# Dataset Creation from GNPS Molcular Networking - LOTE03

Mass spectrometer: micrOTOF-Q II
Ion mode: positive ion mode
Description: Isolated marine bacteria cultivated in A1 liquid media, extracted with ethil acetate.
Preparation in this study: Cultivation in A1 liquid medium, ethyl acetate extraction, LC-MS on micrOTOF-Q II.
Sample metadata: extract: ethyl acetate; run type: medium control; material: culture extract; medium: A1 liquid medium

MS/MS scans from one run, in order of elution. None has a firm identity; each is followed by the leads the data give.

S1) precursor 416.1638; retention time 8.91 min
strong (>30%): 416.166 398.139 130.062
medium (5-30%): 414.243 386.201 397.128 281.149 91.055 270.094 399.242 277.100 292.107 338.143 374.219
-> Low-mass fragments fit 91.055 C7H7+.

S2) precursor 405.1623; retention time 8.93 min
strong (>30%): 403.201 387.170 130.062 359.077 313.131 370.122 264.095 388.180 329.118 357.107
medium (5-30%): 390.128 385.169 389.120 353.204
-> Losses from the precursor: H2O + NH3 to 370.122.

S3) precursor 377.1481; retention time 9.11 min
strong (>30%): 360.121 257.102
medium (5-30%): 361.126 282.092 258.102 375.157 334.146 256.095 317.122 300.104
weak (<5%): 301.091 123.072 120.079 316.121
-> Not annotated.

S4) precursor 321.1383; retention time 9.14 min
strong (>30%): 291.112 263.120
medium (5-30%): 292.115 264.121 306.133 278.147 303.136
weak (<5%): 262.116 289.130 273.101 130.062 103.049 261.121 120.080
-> Candidate ion formulas, none certain: C18H17N4O2+ (45% of fragment height).

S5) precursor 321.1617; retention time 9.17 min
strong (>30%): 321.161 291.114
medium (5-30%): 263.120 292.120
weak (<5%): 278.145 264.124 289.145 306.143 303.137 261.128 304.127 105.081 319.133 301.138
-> Likely formula C20H20N2O2 ([M+H]+, ion C20H21N2O2+).
Peak formulas, by exact mass: 321.161 precursor; 292.120 C18H16N2O2+•; 291.114 C18H15N2O2+ (C2H6 lost); 263.120 C17H15N2O+ (C3H6O lost)

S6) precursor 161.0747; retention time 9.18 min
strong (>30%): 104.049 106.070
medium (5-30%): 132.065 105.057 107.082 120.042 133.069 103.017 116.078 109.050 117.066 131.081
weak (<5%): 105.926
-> No confident match or formula.

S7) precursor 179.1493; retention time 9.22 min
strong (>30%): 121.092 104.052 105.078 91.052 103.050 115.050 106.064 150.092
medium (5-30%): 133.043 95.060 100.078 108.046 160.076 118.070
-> No annotation.

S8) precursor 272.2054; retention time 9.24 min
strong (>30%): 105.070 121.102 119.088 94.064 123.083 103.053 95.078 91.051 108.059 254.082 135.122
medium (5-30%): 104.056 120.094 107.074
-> No annotation.

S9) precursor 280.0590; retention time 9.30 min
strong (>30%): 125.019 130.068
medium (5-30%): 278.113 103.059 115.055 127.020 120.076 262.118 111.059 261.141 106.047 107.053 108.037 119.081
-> Best ion formula, uncertain: C14H15ClNOS+.
Peak formulas, by exact mass: 130.068 C6H12NS+ (C8H3ClO lost); 125.019 C4H10ClS+ (C10H5NO lost); 115.055 C9H7+ (C5H8ClNOS lost); 107.053 C4H11OS+ (C10H4ClN lost)
Candidates for C14H14ClNOS [M+H]+, with the chance of each: 2-Oxoticlopidine, O=C1C=C2CN(Cc3ccccc3Cl)CCC2S1: 0.38; not listed: 0.62

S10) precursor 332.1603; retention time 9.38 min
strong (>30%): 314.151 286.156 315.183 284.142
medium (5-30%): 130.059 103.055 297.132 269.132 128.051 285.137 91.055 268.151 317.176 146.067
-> Low-mass fragments fit 103.055 C8H7+, 91.055 C7H7+.

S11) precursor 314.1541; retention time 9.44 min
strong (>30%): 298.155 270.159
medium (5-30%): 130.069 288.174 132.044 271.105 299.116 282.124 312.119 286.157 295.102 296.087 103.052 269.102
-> Best ion formula, uncertain: C17H20N3O3+. This ion alone may not settle the call.

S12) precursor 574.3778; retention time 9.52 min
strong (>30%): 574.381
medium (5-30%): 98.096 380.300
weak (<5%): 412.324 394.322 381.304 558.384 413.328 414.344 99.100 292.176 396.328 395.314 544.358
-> Losses from the precursor: C6H10O5 to 412.324. Low-mass fragments fit 98.096 C6H12N+.

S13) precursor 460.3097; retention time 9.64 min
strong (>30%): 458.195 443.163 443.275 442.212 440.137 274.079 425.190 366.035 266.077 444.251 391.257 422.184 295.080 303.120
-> Best ion formula, uncertain: C27H42NO5+. Some main peaks are unassigned, so the spectrum may be mixed.

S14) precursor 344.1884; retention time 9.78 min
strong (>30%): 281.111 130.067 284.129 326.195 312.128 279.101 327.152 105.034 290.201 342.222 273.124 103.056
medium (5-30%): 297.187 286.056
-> Best ion formula, uncertain: C20H26NO4+.

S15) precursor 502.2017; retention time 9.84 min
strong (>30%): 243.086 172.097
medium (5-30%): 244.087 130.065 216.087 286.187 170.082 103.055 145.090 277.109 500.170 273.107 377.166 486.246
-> Low-mass fragments fit 130.065 C9H8N+, 103.055 C8H7+.

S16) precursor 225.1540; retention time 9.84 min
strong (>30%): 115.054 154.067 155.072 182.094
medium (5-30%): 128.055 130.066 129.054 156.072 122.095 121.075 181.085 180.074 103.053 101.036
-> Not annotated.

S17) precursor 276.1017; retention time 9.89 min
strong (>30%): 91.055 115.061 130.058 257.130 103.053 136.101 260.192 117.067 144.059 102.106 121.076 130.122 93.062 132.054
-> Losses from the precursor: C5H8O4 to 144.059. Low-mass fragments fit 121.076 C7H9N2+, 91.055 C7H7+.

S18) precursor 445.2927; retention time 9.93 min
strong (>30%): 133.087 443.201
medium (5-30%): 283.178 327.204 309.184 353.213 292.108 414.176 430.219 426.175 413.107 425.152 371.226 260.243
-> Low-mass fragments fit 133.087 C6H13O3+.

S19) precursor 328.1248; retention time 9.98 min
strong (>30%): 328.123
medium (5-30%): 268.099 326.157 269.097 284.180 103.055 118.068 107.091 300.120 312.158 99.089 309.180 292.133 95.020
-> Low-mass fragments fit 103.055 C8H7+.

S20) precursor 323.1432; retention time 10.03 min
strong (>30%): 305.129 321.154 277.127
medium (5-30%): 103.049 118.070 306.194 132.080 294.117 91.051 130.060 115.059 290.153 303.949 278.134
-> Losses from the precursor: H2O to 305.129. Low-mass fragments fit 103.049 C3H7N2O2+.

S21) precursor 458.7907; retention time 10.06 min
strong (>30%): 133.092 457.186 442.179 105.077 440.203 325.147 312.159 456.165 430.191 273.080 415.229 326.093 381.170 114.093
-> Low-mass fragments fit 114.093 C6H12NO+.

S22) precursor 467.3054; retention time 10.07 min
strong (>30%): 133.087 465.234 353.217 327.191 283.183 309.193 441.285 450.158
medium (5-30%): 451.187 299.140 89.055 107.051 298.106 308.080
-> Low-mass fragments fit 133.087 C6H13O3+.

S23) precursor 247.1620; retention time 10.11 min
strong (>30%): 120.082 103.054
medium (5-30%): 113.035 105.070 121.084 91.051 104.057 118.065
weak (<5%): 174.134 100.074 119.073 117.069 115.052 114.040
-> Unknown.

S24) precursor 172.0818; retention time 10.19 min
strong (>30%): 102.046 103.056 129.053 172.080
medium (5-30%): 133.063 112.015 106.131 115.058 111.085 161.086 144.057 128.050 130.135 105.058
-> No confident match or formula.

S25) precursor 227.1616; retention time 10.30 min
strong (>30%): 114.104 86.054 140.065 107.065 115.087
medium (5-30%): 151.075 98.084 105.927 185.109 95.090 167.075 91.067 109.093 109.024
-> No annotation.

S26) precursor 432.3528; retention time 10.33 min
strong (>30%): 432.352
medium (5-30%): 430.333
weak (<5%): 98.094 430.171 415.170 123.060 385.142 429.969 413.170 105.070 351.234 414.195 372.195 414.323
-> Candidate ion formulas, none certain: C27H46NO3+ (30% of fragment height).

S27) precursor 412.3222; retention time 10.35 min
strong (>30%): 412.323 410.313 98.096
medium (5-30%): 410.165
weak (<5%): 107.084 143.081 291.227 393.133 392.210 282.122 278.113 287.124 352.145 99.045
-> Low-mass fragments fit 99.045 C5H7O2+, 98.096 C6H12N+.

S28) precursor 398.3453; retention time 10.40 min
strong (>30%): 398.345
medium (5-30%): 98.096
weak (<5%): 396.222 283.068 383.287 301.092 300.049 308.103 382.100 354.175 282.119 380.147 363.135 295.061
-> Best ion formula, uncertain: C27H44NO+.

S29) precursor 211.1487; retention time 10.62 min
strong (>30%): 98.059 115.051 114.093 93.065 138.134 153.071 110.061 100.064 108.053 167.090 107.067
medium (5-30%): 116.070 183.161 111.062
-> No annotation.
